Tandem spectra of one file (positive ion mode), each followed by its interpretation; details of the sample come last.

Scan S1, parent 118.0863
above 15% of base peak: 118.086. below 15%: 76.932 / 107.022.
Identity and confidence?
Ion formula C5H12NO2+; adduct and structure open. tR 11.7 min.

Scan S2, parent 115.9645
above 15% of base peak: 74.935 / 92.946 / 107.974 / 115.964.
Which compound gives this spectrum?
Likely inorganic or metal-containing ion. A better scan would help confirm this. Confidence 0.78. tR 11.9 min.

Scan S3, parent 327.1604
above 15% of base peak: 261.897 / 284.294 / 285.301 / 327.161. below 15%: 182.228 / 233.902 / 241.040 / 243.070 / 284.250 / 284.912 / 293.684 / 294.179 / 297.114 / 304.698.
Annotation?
Tentative composition C20H23O4+. A better scan would help confirm this. Much of the strong signal is not assigned to this ion. tR 11.6 min.

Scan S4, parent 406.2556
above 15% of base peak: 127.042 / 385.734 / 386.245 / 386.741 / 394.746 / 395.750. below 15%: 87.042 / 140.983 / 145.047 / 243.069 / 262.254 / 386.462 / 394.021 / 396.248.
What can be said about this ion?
No formula scored well. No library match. tR 11.7 min.

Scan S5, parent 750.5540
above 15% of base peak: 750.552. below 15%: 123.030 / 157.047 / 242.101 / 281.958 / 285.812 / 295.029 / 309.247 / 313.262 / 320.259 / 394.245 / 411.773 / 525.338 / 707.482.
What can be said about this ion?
Ion formula C41H77NNaO9+; adduct and structure open. Likely class: Sphingolipids. This ion alone may not settle the call. Confidence 0.95. tR 11.9 min.
Peak assignments: 123.030 C3H7O5+; 157.047 C5H10NaO4+; 394.245 C18H36NO8+; 525.338 C27H50NaO8+; 750.552 precursor

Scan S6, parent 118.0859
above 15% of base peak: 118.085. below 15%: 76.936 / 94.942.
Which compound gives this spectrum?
Tentative composition C5H12NO2+. A better scan would help confirm this. tR 11.9 min.

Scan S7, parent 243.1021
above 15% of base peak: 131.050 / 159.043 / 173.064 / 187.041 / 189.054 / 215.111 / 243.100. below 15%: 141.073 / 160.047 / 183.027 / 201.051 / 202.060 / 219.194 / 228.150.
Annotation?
Losses from the precursor: C4H8 to 187.041. Tentative formulas, best first: C15H15O3+ (25% of fragment height). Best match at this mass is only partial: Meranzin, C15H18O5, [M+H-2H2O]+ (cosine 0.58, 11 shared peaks). tR 11.4 min.

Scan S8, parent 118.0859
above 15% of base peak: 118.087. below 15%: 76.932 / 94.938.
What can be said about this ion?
Ion formula C5H12NO2+; adduct and structure open. A better scan would help confirm this. tR 11.7 min.

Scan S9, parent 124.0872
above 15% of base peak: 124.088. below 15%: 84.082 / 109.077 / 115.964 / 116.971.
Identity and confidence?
Tentative composition C6H10N3+. tR 11.7 min.

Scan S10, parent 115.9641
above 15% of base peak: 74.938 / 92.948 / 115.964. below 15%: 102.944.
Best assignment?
Likely inorganic or metal-containing ion. Confidence 0.80. tR 11.9 min.

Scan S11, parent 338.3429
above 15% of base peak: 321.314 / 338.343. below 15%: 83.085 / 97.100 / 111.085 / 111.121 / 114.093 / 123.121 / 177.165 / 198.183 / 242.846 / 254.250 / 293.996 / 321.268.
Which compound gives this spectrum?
Tentatively the lipid FA 22:1 amide (C22H43NO, [M+H]+). tR 11.5 min.

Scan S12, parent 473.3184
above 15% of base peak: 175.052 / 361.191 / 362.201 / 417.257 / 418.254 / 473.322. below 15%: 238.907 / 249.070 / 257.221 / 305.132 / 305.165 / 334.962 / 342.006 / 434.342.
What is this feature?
Ion formula C29H46O3P+; adduct and structure open. A better scan would help confirm this. tR 11.5 min.

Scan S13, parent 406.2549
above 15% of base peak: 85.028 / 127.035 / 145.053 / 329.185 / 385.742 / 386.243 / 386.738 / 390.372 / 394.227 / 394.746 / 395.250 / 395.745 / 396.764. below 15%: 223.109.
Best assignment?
No formula scored well. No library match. tR 11.7 min.

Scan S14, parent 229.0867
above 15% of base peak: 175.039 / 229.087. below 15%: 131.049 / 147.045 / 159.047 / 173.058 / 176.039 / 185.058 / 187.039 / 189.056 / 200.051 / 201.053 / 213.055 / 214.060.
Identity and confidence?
Likely formula C14H12O3 ([M+H]+, ion C14H13O3+). Likely class: Coumarins and derivatives. A better scan would help confirm this. Confidence 0.80. tR 11.4 min.
Peak assignments: 131.049 C9H7O+ loss of C5H6O2; 147.045 C9H7O2+ loss of C5H6O; 175.039 C10H7O3+ loss of C4H6; 187.039 C11H7O3+ loss of C3H6; 189.056 C11H9O3+ loss of C3H4; 213.055 C13H9O3+ loss of CH4; 229.087 precursor
Structure candidates for C14H12O3 [M+H]+, most likely first: Seselin, CC1(C)C=Cc2c(ccc3ccc(=O)oc23)O1 (0.08); angenomalin, C=C(C)C1Cc2c(ccc3ccc(=O)oc23)O1 (0.07); none of these (0.85)

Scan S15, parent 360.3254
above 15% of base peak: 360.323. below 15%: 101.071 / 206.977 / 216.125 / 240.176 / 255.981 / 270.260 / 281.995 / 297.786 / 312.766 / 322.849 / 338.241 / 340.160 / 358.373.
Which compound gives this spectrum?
Tentative composition C22H43NNaO+. This ion alone may not settle the call. tR 11.4 min.

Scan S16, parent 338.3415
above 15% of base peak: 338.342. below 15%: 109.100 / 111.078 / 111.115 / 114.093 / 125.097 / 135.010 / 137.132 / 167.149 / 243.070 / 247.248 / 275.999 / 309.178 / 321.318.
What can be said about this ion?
Likely formula C22H43NO ([M+H]+, ion C22H44NO+). tR 11.5 min.

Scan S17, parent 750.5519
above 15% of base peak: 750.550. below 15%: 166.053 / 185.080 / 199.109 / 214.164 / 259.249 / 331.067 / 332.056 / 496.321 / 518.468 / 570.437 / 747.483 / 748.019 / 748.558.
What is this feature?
Ion formula C41H77NNaO9+; adduct and structure open. This ion alone may not settle the call. tR 12.0 min.

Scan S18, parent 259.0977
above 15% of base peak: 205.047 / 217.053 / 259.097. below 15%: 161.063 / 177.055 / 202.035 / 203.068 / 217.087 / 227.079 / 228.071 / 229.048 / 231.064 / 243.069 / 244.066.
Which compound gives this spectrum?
Likely formula C15H14O4 ([M+H]+, ion C15H15O4+). tR 11.4 min.

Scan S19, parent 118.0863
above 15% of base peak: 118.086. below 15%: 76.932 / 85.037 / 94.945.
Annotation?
Ion formula C5H12NO2+; adduct and structure open. tR 11.6 min.

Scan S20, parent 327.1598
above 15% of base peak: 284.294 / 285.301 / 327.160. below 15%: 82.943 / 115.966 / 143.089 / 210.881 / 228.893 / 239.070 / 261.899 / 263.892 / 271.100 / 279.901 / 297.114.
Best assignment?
Tentative composition C20H23O4+. A better scan would help confirm this. Much of the strong signal is not assigned to this ion. tR 11.5 min.

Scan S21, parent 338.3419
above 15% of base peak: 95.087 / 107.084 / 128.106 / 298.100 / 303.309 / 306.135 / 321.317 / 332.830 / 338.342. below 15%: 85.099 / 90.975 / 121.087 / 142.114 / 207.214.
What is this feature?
Tentative composition C22H44NO+. tR 11.5 min.

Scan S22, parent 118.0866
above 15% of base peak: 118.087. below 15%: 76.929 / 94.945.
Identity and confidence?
Tentative composition C5H12NO2+. tR 11.6 min.

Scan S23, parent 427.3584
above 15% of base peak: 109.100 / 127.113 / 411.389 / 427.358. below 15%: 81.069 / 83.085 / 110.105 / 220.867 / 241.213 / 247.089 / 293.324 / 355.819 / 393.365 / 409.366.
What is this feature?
Ion formula C29H47O2+; adduct and structure open. A better scan would help confirm this. Confidence 0.97. tR 11.4 min.
Peak assignments: 83.085 C6H11+; 109.100 C8H13+; 127.113 C8H15O+; 293.324 C21H41+; 427.358 precursor

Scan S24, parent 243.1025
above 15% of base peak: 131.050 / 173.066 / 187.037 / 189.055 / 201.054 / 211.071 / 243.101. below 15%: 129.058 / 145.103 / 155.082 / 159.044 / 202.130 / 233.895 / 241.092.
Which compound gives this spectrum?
Ion formula C15H15O3+; adduct and structure open. tR 11.4 min.

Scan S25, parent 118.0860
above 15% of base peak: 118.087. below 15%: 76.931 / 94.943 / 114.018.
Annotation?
Ion formula C5H12NO2+; adduct and structure open. A better scan would help confirm this. tR 11.4 min.

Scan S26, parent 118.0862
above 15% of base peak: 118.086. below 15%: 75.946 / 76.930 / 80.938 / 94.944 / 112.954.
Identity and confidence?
Ion formula C5H12NO2+; adduct and structure open. A better scan would help confirm this. tR 11.8 min.

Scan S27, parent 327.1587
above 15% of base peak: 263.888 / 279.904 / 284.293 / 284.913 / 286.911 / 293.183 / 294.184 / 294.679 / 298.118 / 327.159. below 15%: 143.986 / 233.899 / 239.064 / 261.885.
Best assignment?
Tentative composition C20H23O4+. A better scan would help confirm this. Much of the strong signal is not assigned to this ion. tR 11.6 min.

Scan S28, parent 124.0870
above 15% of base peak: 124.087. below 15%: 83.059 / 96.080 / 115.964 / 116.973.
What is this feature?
Tentative composition C6H10N3+. tR 11.7 min.

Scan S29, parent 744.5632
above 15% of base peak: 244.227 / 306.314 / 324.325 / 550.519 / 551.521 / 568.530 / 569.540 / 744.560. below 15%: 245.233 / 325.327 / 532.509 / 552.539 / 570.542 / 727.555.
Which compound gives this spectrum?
Likely formula C41H77NO10 ([M+H]+, ion C41H78NO10+). Likely class: Sphingolipids. Confidence 0.87. tR 11.8 min.
Peak assignments: 244.227 C14H30NO2+; 306.314 C21H40N+; 324.325 C21H42NO+; 532.509 C35H66NO2+; 550.519 C35H68NO3+; 552.539 C35H70NO3+; 568.530 C35H70NO4+; 744.560 precursor
Structure candidates for C41H77NO10 [M+H]+, most likely first: CCCCCCCCCCCCC(O)C(=O)NC(COC1OC(C(=O)O)C(O)C(O)C1O)C(O)CCCCCCCCCC1CC1CCCCCC (0.30); CCCCCCCCCCCCC(O)C(=O)NC(COC1OC(C(=O)O)C(O)C(O)C1O)C(O)CCCCCCCCCC1(CCCCCC)CC1 (0.04); none of these (0.66)

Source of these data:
Organism: Citrus sinensis
Instrument: maXis 4G
Preparation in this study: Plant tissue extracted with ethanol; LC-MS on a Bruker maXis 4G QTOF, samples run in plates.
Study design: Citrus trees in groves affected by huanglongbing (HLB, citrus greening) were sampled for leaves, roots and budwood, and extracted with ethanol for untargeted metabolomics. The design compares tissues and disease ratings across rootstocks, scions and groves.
This injection: genotype: rootstock: Sour Orange; strain: Parson Brown; hlb disease rating: 2.5; health: Survivor; material: Roots
Study: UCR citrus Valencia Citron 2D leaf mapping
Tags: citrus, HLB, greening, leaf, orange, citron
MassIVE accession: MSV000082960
